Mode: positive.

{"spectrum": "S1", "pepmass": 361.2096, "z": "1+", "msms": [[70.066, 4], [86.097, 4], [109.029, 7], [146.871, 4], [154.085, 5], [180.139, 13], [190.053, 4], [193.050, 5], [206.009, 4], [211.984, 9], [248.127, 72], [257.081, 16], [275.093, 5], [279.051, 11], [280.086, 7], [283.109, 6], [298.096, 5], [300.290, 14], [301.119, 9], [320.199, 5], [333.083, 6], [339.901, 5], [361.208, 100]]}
Low-mass fragments fit 109.029 C6H5O2+, 86.097 C5H12N+, 70.066 C4H8N+. No confident formula. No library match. RT 12.2 min.

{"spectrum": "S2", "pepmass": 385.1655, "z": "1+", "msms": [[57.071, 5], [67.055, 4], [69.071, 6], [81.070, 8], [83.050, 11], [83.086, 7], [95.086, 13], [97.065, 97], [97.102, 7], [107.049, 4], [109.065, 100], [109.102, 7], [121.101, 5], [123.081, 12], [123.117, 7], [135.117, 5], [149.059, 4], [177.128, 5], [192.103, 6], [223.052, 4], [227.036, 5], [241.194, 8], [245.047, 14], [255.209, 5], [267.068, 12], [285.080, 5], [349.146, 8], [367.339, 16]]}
Low-mass fragments fit 109.065 C7H9O+, 97.065 C6H9O+, 95.086 C7H11+. Formula candidates: C23H21N4O2+, score 0.34. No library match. RT 12.2 min.

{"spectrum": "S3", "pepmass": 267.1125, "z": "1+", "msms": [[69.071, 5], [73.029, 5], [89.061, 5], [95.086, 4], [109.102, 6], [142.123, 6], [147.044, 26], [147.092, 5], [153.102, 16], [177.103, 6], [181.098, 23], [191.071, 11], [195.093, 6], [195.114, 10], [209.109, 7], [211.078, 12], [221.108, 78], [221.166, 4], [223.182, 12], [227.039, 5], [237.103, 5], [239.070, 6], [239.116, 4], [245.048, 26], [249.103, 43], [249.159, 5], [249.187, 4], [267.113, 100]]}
Probably not a sample metabolite as such: calcium adduct ion, CaC10H22NO3Na+. RT 12.2 min.

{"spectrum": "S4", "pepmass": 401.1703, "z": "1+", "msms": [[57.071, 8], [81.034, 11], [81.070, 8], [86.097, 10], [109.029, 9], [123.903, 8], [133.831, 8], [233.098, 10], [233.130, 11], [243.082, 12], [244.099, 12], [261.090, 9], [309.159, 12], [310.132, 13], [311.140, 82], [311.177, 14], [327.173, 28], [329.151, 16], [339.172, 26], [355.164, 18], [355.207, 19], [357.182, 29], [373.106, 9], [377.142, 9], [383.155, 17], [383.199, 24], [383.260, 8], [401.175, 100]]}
Precursor loses CO2 to 357.182, C2H2O3 to 327.173. Low-mass fragments fit 109.029 C6H5O2+, 86.097 C5H12N+, 81.034 C5H5O+. Formula candidates: C21H25N2O6+, score 0.86. The first would be C21H24N2O6 as [M+H]+. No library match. RT 12.2 min.

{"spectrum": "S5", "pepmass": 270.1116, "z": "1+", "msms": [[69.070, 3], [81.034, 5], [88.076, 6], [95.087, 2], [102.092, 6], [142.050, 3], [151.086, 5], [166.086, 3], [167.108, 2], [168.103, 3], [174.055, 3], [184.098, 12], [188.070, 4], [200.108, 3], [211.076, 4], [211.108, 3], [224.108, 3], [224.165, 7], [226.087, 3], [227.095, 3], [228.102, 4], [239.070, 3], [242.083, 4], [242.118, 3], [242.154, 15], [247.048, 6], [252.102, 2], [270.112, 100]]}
Precursor loses CO to 242.118, CH5N to 239.070, C2H2O to 228.102, CH2O2 to 224.108. Tentative composition C16H16NO3+. A better scan would help confirm this. RT 12.2 min.

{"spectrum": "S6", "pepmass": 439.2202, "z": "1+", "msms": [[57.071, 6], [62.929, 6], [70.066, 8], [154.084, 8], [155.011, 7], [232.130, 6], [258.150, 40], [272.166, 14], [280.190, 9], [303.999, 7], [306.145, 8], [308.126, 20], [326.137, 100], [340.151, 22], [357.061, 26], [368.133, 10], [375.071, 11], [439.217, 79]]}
Low-mass fragments fit 70.066 C4H8N+, 57.071 C4H9+. No confident formula. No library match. RT 12.2 min.

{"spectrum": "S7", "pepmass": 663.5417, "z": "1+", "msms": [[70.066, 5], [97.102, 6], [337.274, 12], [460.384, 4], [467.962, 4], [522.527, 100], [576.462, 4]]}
Precursor loses C2H8NO4P to 522.527. Tentatively the lipid PE-Cer 34:0;O2 (C36H75N2O6P, [M+H]+). RT 12.2 min.

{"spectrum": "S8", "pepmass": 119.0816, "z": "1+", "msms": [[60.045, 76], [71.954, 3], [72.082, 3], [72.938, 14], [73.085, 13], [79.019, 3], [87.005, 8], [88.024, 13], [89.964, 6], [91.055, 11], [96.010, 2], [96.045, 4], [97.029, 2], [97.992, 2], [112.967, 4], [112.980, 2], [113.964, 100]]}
Tentative composition C4H11N2O2+. The call may need more than this one scan. Some main peaks are unassigned, so the spectrum may be mixed. RT 12.2 min.

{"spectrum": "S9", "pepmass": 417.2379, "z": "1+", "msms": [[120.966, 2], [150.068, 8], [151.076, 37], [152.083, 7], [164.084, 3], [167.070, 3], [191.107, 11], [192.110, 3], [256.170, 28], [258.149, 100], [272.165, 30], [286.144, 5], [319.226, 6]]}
Formula candidates: C23H33N2O5+, score 0.55. The first would be C23H32N2O5 as [M+H]+. Under C23H33N2O5+: peaks explained: 272.165 C17H22NO2+, 258.149 C16H20NO2+, 151.076 C9H11O2+. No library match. RT 12.2 min.

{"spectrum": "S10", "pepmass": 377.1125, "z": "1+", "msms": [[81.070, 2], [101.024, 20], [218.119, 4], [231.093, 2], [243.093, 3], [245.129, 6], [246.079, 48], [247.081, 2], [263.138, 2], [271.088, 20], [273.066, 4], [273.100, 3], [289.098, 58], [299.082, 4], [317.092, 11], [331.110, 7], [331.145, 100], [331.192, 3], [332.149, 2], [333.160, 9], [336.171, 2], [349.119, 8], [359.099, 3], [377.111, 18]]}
Precursor loses C2H4O2 to 317.092. Low-mass fragments fit 101.024 C4H5O3+. No confident formula. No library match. RT 12.2 min.

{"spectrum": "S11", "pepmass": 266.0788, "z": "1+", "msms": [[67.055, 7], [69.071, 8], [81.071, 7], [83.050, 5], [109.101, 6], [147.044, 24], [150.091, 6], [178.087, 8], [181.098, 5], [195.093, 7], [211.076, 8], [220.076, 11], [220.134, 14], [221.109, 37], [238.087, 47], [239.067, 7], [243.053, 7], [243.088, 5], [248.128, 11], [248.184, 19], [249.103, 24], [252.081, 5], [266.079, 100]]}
Precursor loses CH2O2 to 220.076. The ion is C14H13NNaO3+. This ion alone may not settle the call. RT 12.2 min.

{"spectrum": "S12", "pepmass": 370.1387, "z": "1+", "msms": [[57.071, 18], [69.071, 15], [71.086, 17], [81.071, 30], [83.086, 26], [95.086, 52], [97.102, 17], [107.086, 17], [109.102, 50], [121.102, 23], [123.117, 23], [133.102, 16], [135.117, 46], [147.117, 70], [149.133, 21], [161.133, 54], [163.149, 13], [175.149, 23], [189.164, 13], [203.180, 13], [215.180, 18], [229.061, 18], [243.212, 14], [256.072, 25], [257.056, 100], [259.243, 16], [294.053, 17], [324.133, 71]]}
Low-mass fragments fit 161.133 C12H17+, 147.117 C11H15+, 95.086 C7H11+. No confident formula. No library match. RT 12.2 min.

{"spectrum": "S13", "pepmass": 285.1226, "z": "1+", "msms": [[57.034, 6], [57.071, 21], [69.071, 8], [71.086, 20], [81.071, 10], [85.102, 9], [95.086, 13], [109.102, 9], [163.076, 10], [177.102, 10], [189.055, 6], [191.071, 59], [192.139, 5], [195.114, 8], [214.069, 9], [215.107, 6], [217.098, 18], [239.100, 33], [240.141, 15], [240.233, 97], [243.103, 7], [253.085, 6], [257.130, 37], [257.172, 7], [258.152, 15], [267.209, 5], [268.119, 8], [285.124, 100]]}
Precursor loses CO to 257.130. Low-mass fragments fit 95.086 C7H11+, 71.086 C5H11+, 57.071 C4H9+. No confident formula. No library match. RT 12.2 min.

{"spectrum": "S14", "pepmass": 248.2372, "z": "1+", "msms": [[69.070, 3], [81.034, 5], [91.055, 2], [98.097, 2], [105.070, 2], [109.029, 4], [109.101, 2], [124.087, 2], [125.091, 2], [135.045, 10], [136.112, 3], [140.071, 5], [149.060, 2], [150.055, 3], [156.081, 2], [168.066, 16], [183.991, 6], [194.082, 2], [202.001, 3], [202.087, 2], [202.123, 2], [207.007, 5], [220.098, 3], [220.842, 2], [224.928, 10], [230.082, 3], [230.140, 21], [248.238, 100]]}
Fragment formulas: 136.112 C9H14N+, 69.070 C5H9+. Tentative composition C17H30N+. RT 12.2 min.

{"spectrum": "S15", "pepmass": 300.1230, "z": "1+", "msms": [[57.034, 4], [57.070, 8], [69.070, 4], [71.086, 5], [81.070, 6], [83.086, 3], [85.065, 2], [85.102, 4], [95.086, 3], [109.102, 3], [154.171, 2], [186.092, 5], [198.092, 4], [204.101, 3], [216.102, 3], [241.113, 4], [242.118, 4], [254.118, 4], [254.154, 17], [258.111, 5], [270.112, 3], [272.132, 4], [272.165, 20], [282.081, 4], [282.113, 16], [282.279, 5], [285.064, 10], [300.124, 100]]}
Precursor loses H2O to 282.113, CH2O2 to 254.118. Tentative composition C17H18NO4+. RT 12.2 min.

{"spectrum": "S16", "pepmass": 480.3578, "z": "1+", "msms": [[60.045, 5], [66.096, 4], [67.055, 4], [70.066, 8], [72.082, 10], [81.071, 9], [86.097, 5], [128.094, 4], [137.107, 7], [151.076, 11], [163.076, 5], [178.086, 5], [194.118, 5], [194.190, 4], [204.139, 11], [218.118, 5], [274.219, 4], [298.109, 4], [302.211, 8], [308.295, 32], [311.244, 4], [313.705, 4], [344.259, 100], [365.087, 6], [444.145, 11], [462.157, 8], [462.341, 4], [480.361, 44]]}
Low-mass fragments fit 151.076 C9H11O2+, 81.071 C6H9+, 72.082 C4H10N+. Formula candidates: C30H46N3O2+, score 0.31. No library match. RT 12.2 min.

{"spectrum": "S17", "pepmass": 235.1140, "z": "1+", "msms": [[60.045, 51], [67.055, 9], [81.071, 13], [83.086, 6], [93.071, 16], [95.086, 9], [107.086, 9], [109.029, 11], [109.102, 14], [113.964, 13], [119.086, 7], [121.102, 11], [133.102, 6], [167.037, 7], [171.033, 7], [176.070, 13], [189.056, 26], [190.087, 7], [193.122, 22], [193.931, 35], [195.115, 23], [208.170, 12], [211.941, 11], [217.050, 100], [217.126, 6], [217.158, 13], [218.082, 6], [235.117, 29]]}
Low-mass fragments fit 121.102 C9H13+, 109.102 C8H13+, 81.071 C6H9+. No confident formula. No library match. RT 12.2 min.

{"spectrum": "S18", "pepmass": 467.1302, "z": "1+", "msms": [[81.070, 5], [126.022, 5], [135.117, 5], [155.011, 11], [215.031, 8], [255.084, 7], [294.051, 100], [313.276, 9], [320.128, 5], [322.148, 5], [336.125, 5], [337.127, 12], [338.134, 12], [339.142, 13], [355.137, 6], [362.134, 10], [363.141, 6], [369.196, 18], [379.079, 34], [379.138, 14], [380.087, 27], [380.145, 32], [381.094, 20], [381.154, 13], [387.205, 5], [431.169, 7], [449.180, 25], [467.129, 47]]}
Low-mass fragments fit 135.117 C10H15+, 81.070 C6H9+. No confident formula. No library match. RT 12.2 min.

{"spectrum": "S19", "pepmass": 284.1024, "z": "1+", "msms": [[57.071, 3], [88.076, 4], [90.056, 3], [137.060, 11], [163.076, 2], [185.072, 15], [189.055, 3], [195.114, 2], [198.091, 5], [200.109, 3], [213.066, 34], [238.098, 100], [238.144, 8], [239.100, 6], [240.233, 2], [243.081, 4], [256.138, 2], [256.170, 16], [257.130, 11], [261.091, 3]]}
Precursor loses CH2O2 to 238.098. Tentatively 2-(9H-pyrido[3,4-b]indole-3-carbonylamino)propanoic acid, CC(NC(=O)c1cc2c(cn1)[nH]c1ccccc12)C(=O)O or a related isomer (C15H13N3O3, [M+H]+). RT 12.2 min.
Candidates for C15H13N3O3 [M+H]+, with the chance of each: 2-(9H-pyrido[3,4-b]indole-3-carbonylamino)propanoic acid, CC(NC(=O)c1cc2c(cn1)[nH]c1ccccc12)C(=O)O 0.29; other 0.71

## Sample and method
Source given for the study: cereal vinegar sediment (food)
MS platform: Q Exactive HF-X
Material: cereal vinegar sediment
Method: positive mode, HSS T3, Q Exactive HF-X
Extract: 80% methanol
Title: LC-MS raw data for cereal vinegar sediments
